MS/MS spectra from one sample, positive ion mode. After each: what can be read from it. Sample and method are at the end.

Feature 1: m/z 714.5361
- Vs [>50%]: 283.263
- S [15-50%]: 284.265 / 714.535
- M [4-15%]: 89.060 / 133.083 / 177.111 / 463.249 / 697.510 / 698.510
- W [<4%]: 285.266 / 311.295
[M+NH4]+ of C36H72O12; probably CCCCCCCCCCCCCCCC(=O)OCCOCCOCCOCCOCCOCCOCCOCCOCCOCCO or a near isomer. Retention time: 440 s.
Possible structures for C36H72O12 [M+NH4]+ (probability): CCCCCCCCCCCCCCCC(=O)OCCOCCOCCOCCOCCOCCOCCOCCOCCOCCO 0.72 | something else 0.28
Assigned peaks: 89.060: C4H9O2+ | 177.111: C8H17O4+ | 283.263: C18H35O2+ | 714.535: C36H76NO12+ precursor

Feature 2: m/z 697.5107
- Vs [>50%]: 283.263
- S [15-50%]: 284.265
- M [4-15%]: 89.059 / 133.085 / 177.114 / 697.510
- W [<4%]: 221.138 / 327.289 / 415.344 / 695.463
[M+H]+ of C36H72O12; a weak lead is CCCCCCCCCCCCCCCC(=O)OCCOCCOCCOCCOCCOCCOCCOCCOCCOCCO or something close to it. Retention time: 440 s.
Possible structures for C36H72O12 [M+H]+ (probability): CCCCCCCCCCCCCCCC(=O)OCCOCCOCCOCCOCCOCCOCCOCCOCCOCCO 0.64 | something else 0.36
Assigned peaks: 89.059: C4H9O2+ | 133.085: C6H13O3+ | 283.263: C18H35O2+ | 697.510: C36H73O12+ precursor

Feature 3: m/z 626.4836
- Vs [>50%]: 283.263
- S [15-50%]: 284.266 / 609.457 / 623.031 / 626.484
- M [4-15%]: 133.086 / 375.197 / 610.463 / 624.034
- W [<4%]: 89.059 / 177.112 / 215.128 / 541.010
Best ion formula, uncertain: C32H68NO10+. Retention time: 442 s.

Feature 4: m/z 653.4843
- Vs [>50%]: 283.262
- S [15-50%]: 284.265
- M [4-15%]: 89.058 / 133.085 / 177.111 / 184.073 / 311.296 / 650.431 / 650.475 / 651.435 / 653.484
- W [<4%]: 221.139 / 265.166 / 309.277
Best ion formula, uncertain: C34H69O11+. A better scan would help confirm this. Retention time: 442 s.
Possible structures for C34H68O11 [M+H]+ (probability): CCCCCCCCCCCCCCCC(=O)OCCOCCOCCOCCOCCOCCOCCOCCOCCO 0.10 | something else 0.90
Assigned peaks: 133.085: C6H13O3+ | 177.111: C8H17O4+ | 283.262: C18H35O2+ | 653.484: C34H69O11+ precursor

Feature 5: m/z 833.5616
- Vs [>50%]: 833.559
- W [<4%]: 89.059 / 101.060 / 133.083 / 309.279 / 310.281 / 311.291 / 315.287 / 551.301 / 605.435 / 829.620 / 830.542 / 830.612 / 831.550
By mass alone: 101.060 C5H9O2+, 89.059 C4H9O2+. Possible markers: 89.059 (polyethylene glycol unit). Retention time: 445 s.

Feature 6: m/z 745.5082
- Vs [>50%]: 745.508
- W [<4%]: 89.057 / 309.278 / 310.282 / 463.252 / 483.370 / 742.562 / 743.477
The ion is C38H74NaO12+. A better scan would help confirm this. Retention time: 446 s.

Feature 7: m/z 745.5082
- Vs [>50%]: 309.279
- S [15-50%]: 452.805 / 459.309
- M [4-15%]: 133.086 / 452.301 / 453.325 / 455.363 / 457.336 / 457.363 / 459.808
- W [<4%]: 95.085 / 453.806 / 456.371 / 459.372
C38H74NaO12+; most likely C38H74O12 as [M+Na]+. No structure assigned. A better scan would help confirm this. Retention time: 453 s.
Possible structures for C38H74O12 [M+Na]+ (probability): CCCCCCCCC=CCCCCCCCC(=O)OCCOCCOCCOCCOCCOCCOCCOCCOCCOCCO (in silico) 0.17 | something else 0.83
Assigned peaks: 309.279: C20H37O2+

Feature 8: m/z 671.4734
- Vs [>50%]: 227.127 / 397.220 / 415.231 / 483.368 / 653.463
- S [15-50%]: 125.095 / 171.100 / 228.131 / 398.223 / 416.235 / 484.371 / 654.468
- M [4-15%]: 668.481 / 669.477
Best ion formula, uncertain: C37H67O10+. Retention time: 481 s.
Assigned peaks: 125.095: C8H13O+ | 171.100: C9H15O3+ | 227.127: C12H19O4+ | 397.220: C21H33O7+ | 415.231: C21H35O8+ | 483.368: C28H51O6+ (C9H16O4 lost) | 654.468: C37H66O9+•

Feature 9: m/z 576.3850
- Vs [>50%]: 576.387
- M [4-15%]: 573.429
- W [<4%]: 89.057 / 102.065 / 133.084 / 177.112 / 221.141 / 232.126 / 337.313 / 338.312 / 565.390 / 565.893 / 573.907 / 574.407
By mass alone: 102.065 C3H8N3O+. Retention time: 482 s.

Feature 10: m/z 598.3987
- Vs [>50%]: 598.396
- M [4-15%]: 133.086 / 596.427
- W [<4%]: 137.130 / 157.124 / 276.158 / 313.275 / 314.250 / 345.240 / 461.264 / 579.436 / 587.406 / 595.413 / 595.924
By mass alone: 133.086 C6H13O3+. Possible markers: 133.086 (polyethylene glycol unit). Retention time: 483 s.

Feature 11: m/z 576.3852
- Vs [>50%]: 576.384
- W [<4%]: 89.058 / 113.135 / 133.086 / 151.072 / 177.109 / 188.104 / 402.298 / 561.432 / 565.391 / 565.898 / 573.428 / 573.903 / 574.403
Unassigned. Retention time: 484 s.

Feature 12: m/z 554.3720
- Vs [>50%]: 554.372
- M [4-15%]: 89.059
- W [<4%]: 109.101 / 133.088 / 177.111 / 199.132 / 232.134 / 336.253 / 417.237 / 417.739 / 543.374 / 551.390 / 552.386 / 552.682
By mass alone: 109.101 C8H13+, 89.059 C4H9O2+. Possible markers: 89.059 (polyethylene glycol unit). Retention time: 484 s.

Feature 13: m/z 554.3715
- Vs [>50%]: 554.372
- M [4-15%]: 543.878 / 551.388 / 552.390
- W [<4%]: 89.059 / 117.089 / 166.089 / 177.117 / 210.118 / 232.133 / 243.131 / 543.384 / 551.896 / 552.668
By mass alone: 89.059 C4H9O2+. Possible markers: 89.059 (polyethylene glycol unit). Retention time: 485 s.

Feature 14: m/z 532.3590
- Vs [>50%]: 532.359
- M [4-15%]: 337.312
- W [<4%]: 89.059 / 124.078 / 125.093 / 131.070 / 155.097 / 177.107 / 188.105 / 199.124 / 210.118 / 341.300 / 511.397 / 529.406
By mass alone: 131.070 C6H11O3+, 89.059 C4H9O2+. Possible markers: 89.059 (polyethylene glycol unit). Retention time: 485 s.

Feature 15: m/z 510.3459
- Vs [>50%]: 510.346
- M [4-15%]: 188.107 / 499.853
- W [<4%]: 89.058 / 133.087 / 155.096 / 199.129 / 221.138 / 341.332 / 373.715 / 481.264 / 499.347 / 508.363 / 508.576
Best ion formula, uncertain: C25H54NO5P2+. A better scan would help confirm this. Retention time: 486 s.
